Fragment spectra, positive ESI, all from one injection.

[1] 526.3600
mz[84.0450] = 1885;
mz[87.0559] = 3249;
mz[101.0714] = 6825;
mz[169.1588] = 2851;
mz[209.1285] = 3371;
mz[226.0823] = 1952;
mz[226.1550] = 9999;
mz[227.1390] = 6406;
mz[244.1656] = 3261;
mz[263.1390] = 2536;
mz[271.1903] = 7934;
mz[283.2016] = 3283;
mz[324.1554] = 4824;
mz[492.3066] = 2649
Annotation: Ion C26H48N5O6+, likely [M+H]+ of C26H47N5O6; structure open. Observed at 38.4 min.
Assigned peaks: m/z 84.0450 C4H6NO+; m/z 87.0559 C3H7N2O+; m/z 101.0714 C4H9N2O+; m/z 169.1588 C11H21O+; m/z 209.1285 C11H17N2O2+; m/z 226.0823 C9H12N3O4+; m/z 226.1550 C11H20N3O2+; m/z 227.1390 C11H19N2O3+; m/z 244.1656 C11H22N3O3+; m/z 263.1390 C14H19N2O3+; m/z 324.1554 C15H22N3O5+

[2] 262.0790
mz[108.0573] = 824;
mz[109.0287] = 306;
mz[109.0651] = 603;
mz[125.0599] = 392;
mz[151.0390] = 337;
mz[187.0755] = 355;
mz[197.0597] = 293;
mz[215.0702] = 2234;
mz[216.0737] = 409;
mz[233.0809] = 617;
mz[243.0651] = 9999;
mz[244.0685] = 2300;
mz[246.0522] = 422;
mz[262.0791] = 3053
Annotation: Likely calcium adduct ion: CaC9H20NO3S+. Observed at 38.3 min.

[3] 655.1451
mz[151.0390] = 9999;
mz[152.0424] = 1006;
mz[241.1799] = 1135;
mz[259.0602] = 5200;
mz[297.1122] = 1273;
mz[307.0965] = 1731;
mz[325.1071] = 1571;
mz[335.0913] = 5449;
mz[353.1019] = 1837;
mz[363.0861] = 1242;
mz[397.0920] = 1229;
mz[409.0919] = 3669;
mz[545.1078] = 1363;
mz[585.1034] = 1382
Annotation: Best ion formula, uncertain: C35H27O13+. Observed at 38.0 min.
Assigned peaks: m/z 151.0390 C8H7O3+; m/z 259.0602 C14H11O5+; m/z 297.1122 C18H17O4+; m/z 307.0965 C19H15O4+; m/z 325.1071 C19H17O5+; m/z 335.0913 C20H15O5+; m/z 353.1019 C20H17O6+; m/z 397.0920 C21H17O8+; m/z 409.0919 C22H17O8+; m/z 545.1078 C29H21O11+; m/z 585.1034 C31H21O12+ loss of C4H6O

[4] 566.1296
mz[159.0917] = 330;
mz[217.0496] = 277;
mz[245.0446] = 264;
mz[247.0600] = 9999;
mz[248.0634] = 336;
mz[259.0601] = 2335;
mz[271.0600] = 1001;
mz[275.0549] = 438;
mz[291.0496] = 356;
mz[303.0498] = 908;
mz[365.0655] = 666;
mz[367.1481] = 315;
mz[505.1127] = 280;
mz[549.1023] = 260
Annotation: Ion C28H24NO12+, likely [M+NH4]+ of C28H20O12; structure open. Observed at 37.8 min.
Assigned peaks: m/z 247.0600 C13H11O5+; m/z 259.0601 C14H11O5+; m/z 275.0549 C14H11O6+; m/z 303.0498 C15H11O7+; m/z 365.0655 C20H13O7+

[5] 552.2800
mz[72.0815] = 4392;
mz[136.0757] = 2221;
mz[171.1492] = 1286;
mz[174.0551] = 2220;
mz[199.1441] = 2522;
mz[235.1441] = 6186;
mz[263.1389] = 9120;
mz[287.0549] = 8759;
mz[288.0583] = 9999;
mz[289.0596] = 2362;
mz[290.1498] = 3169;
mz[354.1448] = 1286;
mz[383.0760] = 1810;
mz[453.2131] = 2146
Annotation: Best ion formula, uncertain: C29H38N5O6+. This scan alone may not settle the call. Observed at 37.7 min.
Assigned peaks: m/z 72.0815 C4H10N+; m/z 136.0757 C8H10NO+; m/z 171.1492 C9H19N2O+; m/z 174.0551 C10H8NO2+; m/z 199.1441 C10H19N2O2+; m/z 235.1441 C13H19N2O2+; m/z 354.1448 C19H20N3O4+; m/z 453.2131 C24H29N4O5+ loss of C5H9NO

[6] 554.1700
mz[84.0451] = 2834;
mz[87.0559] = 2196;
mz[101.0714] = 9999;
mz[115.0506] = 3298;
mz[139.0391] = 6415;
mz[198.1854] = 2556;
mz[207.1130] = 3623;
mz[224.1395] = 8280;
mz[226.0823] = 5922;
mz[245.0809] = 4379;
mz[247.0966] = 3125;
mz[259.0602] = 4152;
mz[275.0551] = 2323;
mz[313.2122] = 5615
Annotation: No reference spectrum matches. Formula: undetermined. By mass alone: 139.0391 C7H7O3+, 115.0506 C4H7N2O2+, 101.0714 C4H9N2O+, 87.0559 C3H7N2O+, 84.0451 C4H6NO+. Possible markers: 84.0451 (glutamate or glutamine fragment). Observed at 37.5 min.

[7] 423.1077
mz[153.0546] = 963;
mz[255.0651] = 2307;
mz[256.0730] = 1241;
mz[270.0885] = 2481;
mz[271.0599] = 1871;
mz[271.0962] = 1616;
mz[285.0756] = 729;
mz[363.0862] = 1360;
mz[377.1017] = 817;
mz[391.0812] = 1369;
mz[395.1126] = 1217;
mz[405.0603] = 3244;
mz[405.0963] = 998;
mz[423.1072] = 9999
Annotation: Ion formula C23H19O8+; adduct and structure open. Observed at 37.1 min.

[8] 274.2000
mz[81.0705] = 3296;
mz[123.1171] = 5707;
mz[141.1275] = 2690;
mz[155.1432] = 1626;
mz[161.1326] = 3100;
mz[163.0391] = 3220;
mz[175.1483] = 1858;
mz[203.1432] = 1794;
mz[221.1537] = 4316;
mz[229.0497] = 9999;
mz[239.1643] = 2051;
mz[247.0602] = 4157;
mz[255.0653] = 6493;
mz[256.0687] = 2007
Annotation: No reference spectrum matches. Formula: undetermined. Losses from the precursor: H2O + NH3 to 239.1643. By mass alone: 155.1432 C10H19O+, 141.1275 C9H17O+, 123.1171 C9H15+, 81.0705 C6H9+. Observed at 37.5 min.

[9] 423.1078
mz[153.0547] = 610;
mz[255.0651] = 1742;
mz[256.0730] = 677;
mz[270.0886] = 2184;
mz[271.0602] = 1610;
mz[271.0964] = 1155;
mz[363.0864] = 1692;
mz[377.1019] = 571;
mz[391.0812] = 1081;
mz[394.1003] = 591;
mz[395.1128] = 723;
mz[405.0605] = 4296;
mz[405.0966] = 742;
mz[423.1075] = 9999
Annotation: Ion formula C23H19O8+; adduct and structure open. Observed at 38.2 min.
Assigned peaks: m/z 153.0547 C8H9O3+; m/z 255.0651 C15H11O4+; m/z 256.0730 C15H12O4+•; m/z 270.0886 C16H14O4+•; m/z 271.0602 C15H11O5+; m/z 271.0964 C16H15O4+; m/z 363.0864 C21H15O6+ loss of C2H4O2; m/z 377.1019 C22H17O6+ loss of CH2O2; m/z 391.0812 C22H15O7+ loss of CH4O; m/z 395.1128 C22H19O7+ loss of CO; m/z 423.1075 C23H19O8+ (precursor)

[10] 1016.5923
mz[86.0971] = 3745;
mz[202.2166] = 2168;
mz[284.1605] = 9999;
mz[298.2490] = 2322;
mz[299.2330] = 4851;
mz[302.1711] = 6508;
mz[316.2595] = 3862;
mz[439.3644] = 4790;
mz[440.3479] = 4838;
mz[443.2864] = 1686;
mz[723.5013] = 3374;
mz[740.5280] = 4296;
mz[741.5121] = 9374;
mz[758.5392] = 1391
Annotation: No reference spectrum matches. Formula: undetermined. By mass alone: 86.0971 C5H12N+. Possible markers: 86.0971 (leucine or isoleucine immonium). Observed at 37.9 min.

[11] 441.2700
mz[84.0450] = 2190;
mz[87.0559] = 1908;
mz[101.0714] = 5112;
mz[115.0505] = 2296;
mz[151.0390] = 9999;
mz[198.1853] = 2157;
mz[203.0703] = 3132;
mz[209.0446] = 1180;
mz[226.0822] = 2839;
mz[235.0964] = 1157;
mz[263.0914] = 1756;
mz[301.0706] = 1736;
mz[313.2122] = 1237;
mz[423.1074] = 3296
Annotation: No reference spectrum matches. Formula: undetermined. By mass alone: 115.0505 C4H7N2O2+, 101.0714 C4H9N2O+, 87.0559 C3H7N2O+, 84.0450 C4H6NO+. Possible markers: 84.0450 (glutamate or glutamine fragment). Observed at 37.2 min.

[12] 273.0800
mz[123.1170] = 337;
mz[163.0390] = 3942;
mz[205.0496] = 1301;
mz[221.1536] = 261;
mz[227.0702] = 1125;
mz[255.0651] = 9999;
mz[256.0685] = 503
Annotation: Likely calcium adduct ion: CaC14H17O3+. Observed at 37.8 min.

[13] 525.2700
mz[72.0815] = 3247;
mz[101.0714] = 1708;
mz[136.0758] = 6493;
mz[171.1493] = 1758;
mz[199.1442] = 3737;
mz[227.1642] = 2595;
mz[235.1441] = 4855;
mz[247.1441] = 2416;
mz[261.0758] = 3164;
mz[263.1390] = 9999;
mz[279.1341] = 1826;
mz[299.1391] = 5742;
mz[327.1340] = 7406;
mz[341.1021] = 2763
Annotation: The ion at 263.1390 would be the monomer if this is a proton-bound dimer. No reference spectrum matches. Formula: undetermined. By mass alone: 136.0758 C8H10NO+, 101.0714 C4H9N2O+, 72.0815 C4H10N+. Possible markers: 136.0758 (tyrosine immonium). Observed at 36.9 min.

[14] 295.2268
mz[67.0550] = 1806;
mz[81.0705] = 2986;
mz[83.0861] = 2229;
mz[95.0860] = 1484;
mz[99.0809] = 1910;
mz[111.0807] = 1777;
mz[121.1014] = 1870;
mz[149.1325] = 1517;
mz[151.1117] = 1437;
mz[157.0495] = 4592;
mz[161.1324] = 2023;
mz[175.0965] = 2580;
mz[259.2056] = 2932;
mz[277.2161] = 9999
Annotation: Ion formula C18H31O3+; adduct and structure open. Observed at 38.3 min.
Assigned peaks: m/z 67.0550 C5H7+; m/z 81.0705 C6H9+; m/z 83.0861 C6H11+; m/z 95.0860 C7H11+; m/z 99.0809 C6H11O+; m/z 111.0807 C7H11O+; m/z 121.1014 C9H13+; m/z 149.1325 C11H17+; m/z 151.1117 C10H15O+; m/z 161.1324 C12H17+; m/z 259.2056 C18H27O+ loss of 2 H2O

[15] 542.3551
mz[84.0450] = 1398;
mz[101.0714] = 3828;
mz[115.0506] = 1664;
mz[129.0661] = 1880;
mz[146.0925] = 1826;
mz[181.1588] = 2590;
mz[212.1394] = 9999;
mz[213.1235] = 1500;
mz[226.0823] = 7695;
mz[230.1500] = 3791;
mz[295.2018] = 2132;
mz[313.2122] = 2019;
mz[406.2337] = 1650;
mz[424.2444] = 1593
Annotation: [M+H]+ of C26H47N5O7; a weak lead is CCCCCCCCCC(O)CC(=O)NC(CC(N)=O)C(=O)NC(CCC(N)=O)C(=O)NC(C=O)C(C)C or something close to it. Class: Carboxylic acids and derivatives. Observed at 38.0 min.
Ranked candidates for C26H47N5O7 [M+H]+: 0.37 CCCCCCCCCC(O)CC(=O)NC(CC(N)=O)C(=O)NC(CCC(N)=O)C(=O)NC(C=O)C(C)C; 0.63 none of these
Assigned peaks: m/z 84.0450 C4H6NO+; m/z 101.0714 C4H9N2O+; m/z 115.0506 C4H7N2O2+; m/z 129.0661 C5H9N2O2+; m/z 146.0925 C5H12N3O2+; m/z 181.1588 C12H21O+; m/z 212.1394 C10H18N3O2+; m/z 213.1235 C10H17N2O3+; m/z 226.0823 C9H12N3O4+; m/z 230.1500 C10H20N3O3+; m/z 295.2018 C16H27N2O3+; m/z 424.2444 C21H34N3O6+

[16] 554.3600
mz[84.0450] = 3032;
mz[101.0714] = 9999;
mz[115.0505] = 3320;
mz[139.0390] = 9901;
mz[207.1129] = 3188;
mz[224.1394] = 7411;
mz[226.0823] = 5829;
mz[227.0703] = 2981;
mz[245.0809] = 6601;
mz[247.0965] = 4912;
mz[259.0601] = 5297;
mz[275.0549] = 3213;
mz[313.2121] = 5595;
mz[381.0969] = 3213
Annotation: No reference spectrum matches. Formula: undetermined. By mass alone: 139.0390 C7H7O3+, 115.0505 C4H7N2O2+, 101.0714 C4H9N2O+, 84.0450 C4H6NO+. Possible markers: 84.0450 (glutamate or glutamine fragment). Observed at 37.6 min.

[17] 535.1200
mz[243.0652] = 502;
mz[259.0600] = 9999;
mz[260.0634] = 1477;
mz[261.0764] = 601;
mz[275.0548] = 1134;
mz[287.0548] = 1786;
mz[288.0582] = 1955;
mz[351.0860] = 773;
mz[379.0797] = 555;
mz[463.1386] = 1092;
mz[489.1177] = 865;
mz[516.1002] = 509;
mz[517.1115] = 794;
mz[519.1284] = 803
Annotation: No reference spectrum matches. Candidate ion formulas, none certain: C24H27N2O8S2+ (93% of fragment height). Observed at 38.3 min.

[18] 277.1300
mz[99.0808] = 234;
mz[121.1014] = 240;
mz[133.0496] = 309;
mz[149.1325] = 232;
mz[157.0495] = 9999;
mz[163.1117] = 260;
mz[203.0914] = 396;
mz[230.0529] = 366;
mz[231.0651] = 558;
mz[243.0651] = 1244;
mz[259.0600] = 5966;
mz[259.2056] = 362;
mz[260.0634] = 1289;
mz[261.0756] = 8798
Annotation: [M+H]+ of C12H20O7; a weak lead is Triethyl citrate, CCOC(=O)CC(O)(CC(=O)OCC)C(=O)OCC or something close to it. Much of the strong signal is not assigned to this ion. Observed at 38.4 min.

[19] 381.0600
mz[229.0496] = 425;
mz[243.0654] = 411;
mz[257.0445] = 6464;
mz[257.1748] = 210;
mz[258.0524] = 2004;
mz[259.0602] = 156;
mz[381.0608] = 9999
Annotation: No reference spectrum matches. Candidate ion formulas, none certain: C20H13O8+ (75% of fragment height); C12H17N2O10S+ (80% of fragment height); C14H14N4O7P+ (83% of fragment height). If right, neutral C20H12O8, [M+H]+. Under C20H13O8+: fragments: 257.0445 C14H9O5+, 229.0496 C13H9O4+. Observed at 36.9 min.

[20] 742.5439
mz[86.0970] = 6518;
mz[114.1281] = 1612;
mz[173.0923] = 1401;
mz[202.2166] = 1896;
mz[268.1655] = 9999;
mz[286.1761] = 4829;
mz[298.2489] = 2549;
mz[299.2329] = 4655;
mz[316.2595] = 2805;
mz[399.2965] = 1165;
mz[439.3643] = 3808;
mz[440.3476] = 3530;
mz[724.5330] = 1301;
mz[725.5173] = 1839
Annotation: [M+H]+ of C37H71N7O8; a weak lead is Aspercryptin A2, CCCCCCCCCCC(CO)NC(=O)C(CC(N)=O)NC(=O)C(CCCCCC)NC(=O)C(NC(=O)C(NC(=O)C(C)N)C(C)O)C(C)CC or something close to it. Observed at 37.3 min.
Ranked candidates for C37H71N7O8 [M+H]+: 0.41 Aspercryptin A2, CCCCCCCCCCC(CO)NC(=O)C(CC(N)=O)NC(=O)C(CCCCCC)NC(=O)C(NC(=O)C(NC(=O)C(C)N)C(C)O)C(C)CC; 0.59 none of these
Assigned peaks: m/z 86.0970 C5H12N+; m/z 114.1281 C7H16N+; m/z 173.0923 C7H13N2O3+; m/z 202.2166 C12H28NO+; m/z 440.3476 C22H44N6O3+•; m/z 724.5330 C37H70N7O7+ loss of H2O; m/z 725.5173 C37H69N6O8+ loss of NH3

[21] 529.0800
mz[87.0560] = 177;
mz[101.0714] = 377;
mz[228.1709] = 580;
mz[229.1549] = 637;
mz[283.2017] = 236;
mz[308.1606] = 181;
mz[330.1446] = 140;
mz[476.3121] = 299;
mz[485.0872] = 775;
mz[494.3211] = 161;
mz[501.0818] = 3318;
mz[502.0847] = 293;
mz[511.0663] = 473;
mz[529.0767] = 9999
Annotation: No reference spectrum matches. Formula: undetermined. By mass alone: 101.0714 C4H9N2O+, 87.0560 C3H7N2O+. Observed at 38.2 min.

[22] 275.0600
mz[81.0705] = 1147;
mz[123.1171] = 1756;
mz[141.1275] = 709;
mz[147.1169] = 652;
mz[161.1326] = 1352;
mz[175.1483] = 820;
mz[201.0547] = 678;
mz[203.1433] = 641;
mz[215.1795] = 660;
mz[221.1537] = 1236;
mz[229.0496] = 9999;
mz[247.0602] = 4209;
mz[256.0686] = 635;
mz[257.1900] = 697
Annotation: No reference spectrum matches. Formula: undetermined. By mass alone: 123.1171 C9H15+, 81.0705 C6H9+. Observed at 37.4 min.

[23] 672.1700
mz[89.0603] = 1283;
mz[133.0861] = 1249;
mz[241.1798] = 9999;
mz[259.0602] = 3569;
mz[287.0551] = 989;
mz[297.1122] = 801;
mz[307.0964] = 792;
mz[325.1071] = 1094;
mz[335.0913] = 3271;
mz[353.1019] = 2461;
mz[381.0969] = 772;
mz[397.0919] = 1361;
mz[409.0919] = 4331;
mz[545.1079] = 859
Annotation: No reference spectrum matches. Candidate ion formulas, none certain: C35H30NO13+ (97% of fragment height). By mass alone: 133.0861 C6H13O3+, 89.0603 C4H9O2+. Observed at 38.0 min.

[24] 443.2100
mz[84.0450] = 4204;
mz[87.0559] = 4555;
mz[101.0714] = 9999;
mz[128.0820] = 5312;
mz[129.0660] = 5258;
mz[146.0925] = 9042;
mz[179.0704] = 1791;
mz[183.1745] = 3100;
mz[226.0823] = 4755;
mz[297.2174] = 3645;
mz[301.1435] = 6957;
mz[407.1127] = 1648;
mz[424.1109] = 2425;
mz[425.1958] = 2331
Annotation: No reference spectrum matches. Formula: undetermined. By mass alone: 146.0925 C5H12N3O2+, 129.0660 C5H9N2O2+, 128.0820 C5H10N3O+, 101.0714 C4H9N2O+, 87.0559 C3H7N2O+, 84.0450 C4H6NO+. Possible markers: 84.0450 (glutamate or glutamine fragment). Observed at 36.8 min.

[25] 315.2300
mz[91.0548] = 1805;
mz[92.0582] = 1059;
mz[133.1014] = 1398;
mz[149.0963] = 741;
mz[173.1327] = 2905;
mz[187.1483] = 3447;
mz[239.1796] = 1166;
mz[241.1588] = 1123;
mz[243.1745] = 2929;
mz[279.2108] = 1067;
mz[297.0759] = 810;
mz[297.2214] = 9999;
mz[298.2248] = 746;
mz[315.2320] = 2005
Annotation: Best ion formula, uncertain: C21H31O2+. Observed at 37.5 min.
Assigned peaks: m/z 91.0548 C7H7+; m/z 133.1014 C10H13+; m/z 149.0963 C10H13O+; m/z 173.1327 C13H17+; m/z 187.1483 C14H19+; m/z 239.1796 C18H23+ loss of C3H8O2; m/z 241.1588 C17H21O+ loss of C4H10O; m/z 243.1745 C17H23O+ loss of C4H8O; m/z 279.2108 C21H27+ loss of 2 H2O; m/z 297.2214 C21H29O+ loss of H2O; m/z 315.2320 C21H31O2+ (precursor)

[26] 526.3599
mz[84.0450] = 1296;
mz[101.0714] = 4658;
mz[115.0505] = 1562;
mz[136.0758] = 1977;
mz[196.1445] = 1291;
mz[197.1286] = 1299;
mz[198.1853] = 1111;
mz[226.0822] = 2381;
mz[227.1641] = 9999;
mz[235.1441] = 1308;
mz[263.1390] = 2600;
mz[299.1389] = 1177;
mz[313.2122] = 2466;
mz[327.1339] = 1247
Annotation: Best ion formula, uncertain: C26H48N5O6+. The call may need more than this one scan. Observed at 36.8 min.
Assigned peaks: m/z 84.0450 C4H6NO+; m/z 101.0714 C4H9N2O+; m/z 115.0505 C4H7N2O2+; m/z 136.0758 C8H10NO+; m/z 196.1445 C10H18N3O+; m/z 197.1286 C10H17N2O2+; m/z 198.1853 C12H24NO+; m/z 226.0822 C9H12N3O4+; m/z 227.1641 C13H23O3+; m/z 235.1441 C13H19N2O2+

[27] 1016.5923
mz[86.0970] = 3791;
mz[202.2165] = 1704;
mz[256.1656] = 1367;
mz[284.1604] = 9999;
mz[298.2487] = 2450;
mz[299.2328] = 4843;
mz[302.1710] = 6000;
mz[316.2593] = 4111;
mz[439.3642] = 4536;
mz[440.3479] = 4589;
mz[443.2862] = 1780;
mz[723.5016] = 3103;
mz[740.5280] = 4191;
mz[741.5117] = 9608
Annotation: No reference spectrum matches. Formula: undetermined. By mass alone: 86.0970 C5H12N+. Possible markers: 86.0970 (leucine or isoleucine immonium). Observed at 37.3 min.

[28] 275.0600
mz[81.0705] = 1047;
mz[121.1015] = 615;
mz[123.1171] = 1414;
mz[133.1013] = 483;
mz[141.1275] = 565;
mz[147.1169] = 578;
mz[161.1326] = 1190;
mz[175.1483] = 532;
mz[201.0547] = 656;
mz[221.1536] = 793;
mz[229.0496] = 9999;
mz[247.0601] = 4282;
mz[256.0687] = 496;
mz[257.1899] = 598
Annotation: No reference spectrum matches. Formula: undetermined. By mass alone: 123.1171 C9H15+, 121.1015 C9H13+, 81.0705 C6H9+. Observed at 38.0 min.

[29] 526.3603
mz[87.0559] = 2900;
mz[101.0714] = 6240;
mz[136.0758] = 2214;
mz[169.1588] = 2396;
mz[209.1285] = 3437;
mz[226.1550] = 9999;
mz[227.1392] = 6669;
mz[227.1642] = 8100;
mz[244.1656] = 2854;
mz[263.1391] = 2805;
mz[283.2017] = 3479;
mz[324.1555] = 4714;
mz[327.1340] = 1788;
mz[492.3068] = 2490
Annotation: Ion C26H48N5O6+, likely [M+H]+ of C26H47N5O6; structure open. Observed at 37.9 min.
Assigned peaks: m/z 87.0559 C3H7N2O+; m/z 101.0714 C4H9N2O+; m/z 136.0758 C8H10NO+; m/z 169.1588 C11H21O+; m/z 209.1285 C11H17N2O2+; m/z 226.1550 C11H20N3O2+; m/z 227.1392 C11H19N2O3+; m/z 227.1642 C13H23O3+; m/z 244.1656 C11H22N3O3+; m/z 263.1391 C14H19N2O3+; m/z 283.2017 C15H27N2O3+; m/z 324.1555 C15H22N3O5+

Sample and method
Source: Aspergillus nidulans
Instrument: Q Exactive
Preparation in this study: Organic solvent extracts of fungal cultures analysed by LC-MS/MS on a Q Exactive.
Run details: strain: FGSC A4; genotype: rpdA knockdown; extract: organic solvent extract
Data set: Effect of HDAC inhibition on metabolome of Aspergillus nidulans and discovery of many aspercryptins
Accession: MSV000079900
